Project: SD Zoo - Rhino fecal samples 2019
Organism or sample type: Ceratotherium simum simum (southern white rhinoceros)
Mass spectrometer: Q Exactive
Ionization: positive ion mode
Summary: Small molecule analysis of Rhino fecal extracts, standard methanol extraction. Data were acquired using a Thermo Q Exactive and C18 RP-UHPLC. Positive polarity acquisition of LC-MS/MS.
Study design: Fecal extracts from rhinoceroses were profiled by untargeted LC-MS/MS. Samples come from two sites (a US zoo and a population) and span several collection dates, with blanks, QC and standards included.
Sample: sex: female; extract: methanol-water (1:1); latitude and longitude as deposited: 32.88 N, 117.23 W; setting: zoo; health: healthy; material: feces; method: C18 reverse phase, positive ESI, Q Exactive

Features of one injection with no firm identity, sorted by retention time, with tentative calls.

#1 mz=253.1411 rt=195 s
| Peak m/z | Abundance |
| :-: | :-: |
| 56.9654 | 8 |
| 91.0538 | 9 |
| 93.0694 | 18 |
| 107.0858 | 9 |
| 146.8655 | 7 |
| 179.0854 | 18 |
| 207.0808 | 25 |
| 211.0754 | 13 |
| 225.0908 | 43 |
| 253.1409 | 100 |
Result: Small ions: 93.0694 C7H9+, 91.0538 C7H7+.

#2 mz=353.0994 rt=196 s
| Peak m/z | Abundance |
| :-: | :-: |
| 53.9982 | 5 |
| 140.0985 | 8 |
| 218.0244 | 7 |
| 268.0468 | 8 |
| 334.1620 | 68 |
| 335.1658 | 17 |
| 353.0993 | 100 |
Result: Composition C18H18NaO6+; not identified further. This ion alone may not settle the call.

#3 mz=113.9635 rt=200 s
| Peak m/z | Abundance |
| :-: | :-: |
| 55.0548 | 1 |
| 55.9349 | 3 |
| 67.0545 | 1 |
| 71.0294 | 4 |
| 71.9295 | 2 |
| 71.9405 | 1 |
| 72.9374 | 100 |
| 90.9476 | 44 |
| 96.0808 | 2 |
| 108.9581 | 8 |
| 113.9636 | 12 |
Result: Likely iron adduct ion: FeC2H4NO+.

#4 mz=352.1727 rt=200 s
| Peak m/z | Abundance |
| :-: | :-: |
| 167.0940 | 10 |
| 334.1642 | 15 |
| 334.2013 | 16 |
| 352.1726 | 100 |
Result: Ion formula probably C16H27NNaO6+. A better scan would help confirm this.

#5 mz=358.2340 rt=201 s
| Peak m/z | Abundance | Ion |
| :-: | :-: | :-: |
| 67.0579 | 2 |  |
| 75.0660 | 2 |  |
| 84.0810 | 3 | C5H10N+ |
| 86.0598 | 2 | C4H8NO+ |
| 87.0441 | 7 | C4H7O2+ |
| 94.0330 | 2 |  |
| 123.0413 | 2 |  |
| 144.8791 | 2 |  |
| 146.0919 | 3 | C5H12N3O2+ |
| 168.1380 | 7 | C10H18NO+ |
| 186.1487 | 18 | C10H20NO2+ |
| 187.9019 | 2 |  |
| 245.2551 | 2 |  |
| 283.0591 | 2 |  |
| 326.2072 | 4 | C16H28N3O4+ loss of CH4O |
| 340.0625 | 3 |  |
| 340.2226 | 17 | C17H30N3O4+ loss of H2O |
| 354.6543 | 3 |  |
| 358.2329 | 100 | precursor |
Result: Ion formula probably C17H32N3O5+. A better scan would help confirm this.

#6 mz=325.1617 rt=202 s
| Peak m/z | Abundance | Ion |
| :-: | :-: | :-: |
| 79.0541 | 4 | C6H7+ |
| 83.0856 | 3 | C6H11+ |
| 91.0545 | 3 | C7H7+ |
| 93.0696 | 7 | C7H9+ |
| 95.0488 | 3 | C6H7O+ |
| 95.0856 | 4 | C7H11+ |
| 97.0647 | 3 | C6H9O+ |
| 97.1012 | 4 | C7H13+ |
| 107.0487 | 4 | C7H7O+ |
| 107.0854 | 5 | C8H11+ |
| 109.0645 | 6 | C7H9O+ |
| 119.0855 | 5 | C9H11+ |
| 121.1006 | 5 | C9H13+ |
| 123.0803 | 5 | C8H11O+ |
| 125.0208 | 6 | C4H6NaO3+ |
| 133.1009 | 5 | C10H13+ |
| 163.0746 | 3 | C10H11O2+ |
| 163.1113 | 3 | C11H15O+ |
| 237.0420 | 4 |  |
| 249.0437 | 8 |  |
| 289.1781 | 6 |  |
| 325.1616 | 100 | precursor |
Result: Ion formula probably C15H26NaO6+. A better scan would help confirm this.

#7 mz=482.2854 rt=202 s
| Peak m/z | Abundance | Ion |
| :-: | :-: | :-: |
| 64.9737 | 3 |  |
| 93.0696 | 3 | C7H9+ |
| 95.0602 | 7 | C5H7N2+ |
| 102.9459 | 4 |  |
| 110.0712 | 45 | C5H8N3+ |
| 111.1190 | 4 |  |
| 156.0764 | 24 | C6H10N3O2+ |
| 171.1429 | 4 |  |
| 305.1413 | 4 |  |
| 436.2787 | 16 |  |
| 464.2756 | 12 | C24H38N3O6+ loss of H2O |
| 482.2855 | 100 | precursor |
Result: C24H40N3O7+; most likely C24H39N3O7 as [M+H]+. No structure assigned. Likely class: Carboxylic acids and derivatives.

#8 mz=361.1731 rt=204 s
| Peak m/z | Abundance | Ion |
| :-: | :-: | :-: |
| 136.0760 | 5 | C8H10NO+ |
| 148.0738 | 5 | C7H11NNaO+ |
| 156.0140 | 5 |  |
| 204.0627 | 46 | C9H11NNaO3+ |
| 253.7372 | 5 |  |
| 361.1720 | 100 | precursor |
Result: Ion formula probably C17H26N2NaO5+. A better scan would help confirm this.

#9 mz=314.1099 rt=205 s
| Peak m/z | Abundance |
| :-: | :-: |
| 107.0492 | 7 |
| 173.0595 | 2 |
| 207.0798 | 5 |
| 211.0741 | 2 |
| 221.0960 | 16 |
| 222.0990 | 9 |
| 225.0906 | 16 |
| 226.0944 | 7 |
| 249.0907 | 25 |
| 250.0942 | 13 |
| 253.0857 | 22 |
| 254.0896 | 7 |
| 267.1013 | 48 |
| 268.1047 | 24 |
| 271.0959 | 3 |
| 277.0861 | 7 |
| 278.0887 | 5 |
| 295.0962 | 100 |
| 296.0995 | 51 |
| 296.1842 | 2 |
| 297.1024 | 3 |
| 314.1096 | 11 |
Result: Ion formula probably C18H17O5+. The selected precursor is its M+1 isotope peak.

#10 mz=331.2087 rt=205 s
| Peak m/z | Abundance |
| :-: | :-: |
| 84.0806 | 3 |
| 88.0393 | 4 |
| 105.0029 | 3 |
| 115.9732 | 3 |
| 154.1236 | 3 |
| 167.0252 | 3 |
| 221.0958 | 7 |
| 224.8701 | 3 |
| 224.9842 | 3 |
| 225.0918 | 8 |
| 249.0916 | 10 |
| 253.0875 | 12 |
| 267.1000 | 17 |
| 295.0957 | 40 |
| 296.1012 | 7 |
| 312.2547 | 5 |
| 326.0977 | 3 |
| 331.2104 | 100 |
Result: Composition C15H32NaO6+; not identified further. This ion alone may not settle the call.

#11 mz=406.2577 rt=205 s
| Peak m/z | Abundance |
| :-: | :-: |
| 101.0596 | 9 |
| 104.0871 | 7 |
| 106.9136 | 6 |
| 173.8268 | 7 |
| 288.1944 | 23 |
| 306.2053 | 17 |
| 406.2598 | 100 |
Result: Composition C23H36NO5+; not identified further.

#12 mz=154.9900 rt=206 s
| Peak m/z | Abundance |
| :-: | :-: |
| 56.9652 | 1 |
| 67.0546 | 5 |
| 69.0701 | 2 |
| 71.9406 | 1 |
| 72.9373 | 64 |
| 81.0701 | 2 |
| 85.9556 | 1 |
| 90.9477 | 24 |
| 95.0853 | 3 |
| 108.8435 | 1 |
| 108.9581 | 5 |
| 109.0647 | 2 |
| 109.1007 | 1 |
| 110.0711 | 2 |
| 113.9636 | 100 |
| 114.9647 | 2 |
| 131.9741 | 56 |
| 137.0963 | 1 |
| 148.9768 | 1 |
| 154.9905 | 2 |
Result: Likely inorganic or metal-containing ion.

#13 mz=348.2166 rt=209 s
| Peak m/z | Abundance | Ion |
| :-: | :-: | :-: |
| 55.0547 | 9 | C4H7+ |
| 59.0496 | 1 | C3H7O+ |
| 81.0697 | 1 |  |
| 83.0492 | 3 | C5H7O+ |
| 92.0494 | 1 |  |
| 95.0853 | 1 |  |
| 101.0596 | 13 | C5H9O2+ |
| 109.1011 | 1 |  |
| 118.0647 | 1 |  |
| 125.0959 | 2 | C8H13O+ |
| 202.1587 | 2 | C14H20N+ |
| 218.1176 | 1 |  |
| 230.1538 | 36 | C15H20NO+ |
| 231.1568 | 2 |  |
| 248.1641 | 11 | C15H22NO2+ |
| 249.0928 | 1 |  |
| 267.1014 | 3 |  |
| 293.2099 | 1 |  |
| 295.0960 | 11 |  |
| 295.1269 | 1 |  |
| 296.0997 | 2 |  |
| 348.2167 | 100 | precursor |
Result: Ion formula probably C20H30NO4+.
Structure candidates for C20H30NO4 [M]+, most likely first: O=C(O)CCCCCCCC=Cc1cccc[n+]1CCCCC(=O)O (in silico) 0.13; O=C(O)CCCCCCCC=Cc1ccc[n+](CCCCC(=O)O)c1 (in silico) 0.04; other 0.83

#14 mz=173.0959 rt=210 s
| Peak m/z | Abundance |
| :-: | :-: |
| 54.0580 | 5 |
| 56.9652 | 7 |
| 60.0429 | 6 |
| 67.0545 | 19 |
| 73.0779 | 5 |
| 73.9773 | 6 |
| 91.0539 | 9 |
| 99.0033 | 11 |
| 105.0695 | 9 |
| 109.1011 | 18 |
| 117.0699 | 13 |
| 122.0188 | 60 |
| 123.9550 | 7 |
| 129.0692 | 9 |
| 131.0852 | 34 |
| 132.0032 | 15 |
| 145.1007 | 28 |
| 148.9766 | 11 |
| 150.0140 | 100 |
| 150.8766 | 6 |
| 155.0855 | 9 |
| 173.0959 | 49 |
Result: Composition C12H13O+; not identified further.

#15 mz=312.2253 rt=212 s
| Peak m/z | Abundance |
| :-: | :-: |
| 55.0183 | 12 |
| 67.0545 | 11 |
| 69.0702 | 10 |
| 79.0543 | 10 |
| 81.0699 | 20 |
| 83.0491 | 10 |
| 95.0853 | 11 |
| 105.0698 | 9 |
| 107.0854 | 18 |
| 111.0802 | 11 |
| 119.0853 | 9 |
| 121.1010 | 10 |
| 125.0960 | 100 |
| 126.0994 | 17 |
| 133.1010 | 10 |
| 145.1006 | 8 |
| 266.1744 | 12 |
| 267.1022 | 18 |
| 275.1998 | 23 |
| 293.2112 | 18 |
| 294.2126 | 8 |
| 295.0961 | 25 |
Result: Ion formula probably C18H31O4+. The selected precursor is its M+1 isotope peak.

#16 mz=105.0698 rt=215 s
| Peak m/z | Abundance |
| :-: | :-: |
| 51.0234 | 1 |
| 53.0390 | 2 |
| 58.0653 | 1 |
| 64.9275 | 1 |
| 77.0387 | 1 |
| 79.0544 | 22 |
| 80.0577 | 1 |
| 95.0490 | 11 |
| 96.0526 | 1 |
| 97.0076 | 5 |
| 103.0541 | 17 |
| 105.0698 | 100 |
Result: Composition C8H9+; not identified further.

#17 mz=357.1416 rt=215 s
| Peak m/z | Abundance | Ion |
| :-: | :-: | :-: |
| 123.0420 | 4 | C5H8NaO2+ |
| 137.0569 | 3 |  |
| 149.0595 | 3 |  |
| 209.0780 | 4 | C9H14NaO4+ |
| 281.1259 | 36 | C15H18N2NaO2+ loss of C2H4O3 |
| 282.1284 | 4 |  |
| 325.1156 | 100 | C16H18N2NaO4+ loss of CH4O |
| 326.1177 | 9 |  |
| 357.1412 | 27 | precursor |
Result: C17H22N2NaO5+; most likely C17H22N2O5 as [M+Na]+. No structure assigned.

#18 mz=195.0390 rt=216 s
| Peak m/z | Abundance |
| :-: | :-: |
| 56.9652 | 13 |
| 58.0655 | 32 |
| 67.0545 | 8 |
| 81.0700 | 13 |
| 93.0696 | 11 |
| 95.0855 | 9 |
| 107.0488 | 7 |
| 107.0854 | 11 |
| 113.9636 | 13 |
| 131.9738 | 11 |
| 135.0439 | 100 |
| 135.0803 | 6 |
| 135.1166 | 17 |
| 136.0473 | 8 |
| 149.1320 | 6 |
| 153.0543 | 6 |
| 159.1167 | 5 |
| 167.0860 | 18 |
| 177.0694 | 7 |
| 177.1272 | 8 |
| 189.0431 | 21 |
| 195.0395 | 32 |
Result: Not annotated.

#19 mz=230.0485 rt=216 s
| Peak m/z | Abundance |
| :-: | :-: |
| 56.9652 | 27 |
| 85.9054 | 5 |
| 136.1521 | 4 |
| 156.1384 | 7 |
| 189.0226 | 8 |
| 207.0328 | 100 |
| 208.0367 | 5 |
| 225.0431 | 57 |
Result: Likely siloxane background ion.

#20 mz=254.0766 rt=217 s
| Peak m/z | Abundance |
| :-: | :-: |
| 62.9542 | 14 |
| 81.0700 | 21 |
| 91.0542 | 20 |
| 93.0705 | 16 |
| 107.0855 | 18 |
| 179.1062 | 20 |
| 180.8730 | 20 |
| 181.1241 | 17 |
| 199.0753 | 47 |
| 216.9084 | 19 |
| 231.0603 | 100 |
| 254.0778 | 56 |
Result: Unassigned.

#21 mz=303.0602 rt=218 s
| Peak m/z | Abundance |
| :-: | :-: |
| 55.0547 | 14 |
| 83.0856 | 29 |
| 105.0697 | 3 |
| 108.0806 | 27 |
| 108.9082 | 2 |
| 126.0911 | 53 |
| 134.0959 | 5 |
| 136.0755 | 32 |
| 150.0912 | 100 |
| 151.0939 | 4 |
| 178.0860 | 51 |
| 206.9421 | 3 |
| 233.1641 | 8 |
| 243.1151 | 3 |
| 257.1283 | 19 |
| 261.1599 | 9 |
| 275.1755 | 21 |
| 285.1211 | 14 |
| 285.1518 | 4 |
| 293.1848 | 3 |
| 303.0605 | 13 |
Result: Small ions: 136.0755 C8H10NO+, 108.0806 C7H10N+, 83.0856 C6H11+, 55.0547 C4H7+.

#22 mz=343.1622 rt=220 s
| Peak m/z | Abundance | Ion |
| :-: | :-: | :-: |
| 54.0487 | 2 |  |
| 56.9259 | 3 |  |
| 60.0447 | 5 | C2H6NO+ |
| 81.0699 | 5 | C6H9+ |
| 93.0697 | 3 | C7H9+ |
| 95.0486 | 4 | C6H7O+ |
| 97.0645 | 3 | C6H9O+ |
| 100.0758 | 5 | C5H10NO+ |
| 159.9458 | 3 |  |
| 169.0133 | 3 |  |
| 181.0845 | 3 |  |
| 195.8026 | 3 |  |
| 315.1680 | 4 | C16H24N2NaO3+ loss of CO |
| 343.1629 | 100 | precursor |
Result: Ion formula probably C17H24N2NaO4+. A better scan would help confirm this.
